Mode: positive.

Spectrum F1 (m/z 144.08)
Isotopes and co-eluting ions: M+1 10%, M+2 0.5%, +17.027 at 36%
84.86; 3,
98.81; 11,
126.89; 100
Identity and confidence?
Best ion formula, uncertain: C10H10N+. The call may need more than this one scan. Retention 6.6 min. Energy setting: 35.

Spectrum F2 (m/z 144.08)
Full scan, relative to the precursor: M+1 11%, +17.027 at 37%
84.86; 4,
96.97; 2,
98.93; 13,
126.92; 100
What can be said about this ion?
Best ion formula, uncertain: C10H10N+. The call may need more than this one scan. Retention 6.6 min. Energy setting: 35.

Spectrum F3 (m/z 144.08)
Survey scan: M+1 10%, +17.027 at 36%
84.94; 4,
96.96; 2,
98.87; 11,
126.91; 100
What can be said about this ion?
Best ion formula, uncertain: C10H10N+. The call may need more than this one scan. Retention 6.7 min. Energy setting: 35.

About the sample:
Species named by the depositors: Solanum lycopersicum
Mass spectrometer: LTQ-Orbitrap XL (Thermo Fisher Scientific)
This injection: isolate: KTP001; organism: Solanum lycopersicum; dev stage: stage 2 fruit
Dataset: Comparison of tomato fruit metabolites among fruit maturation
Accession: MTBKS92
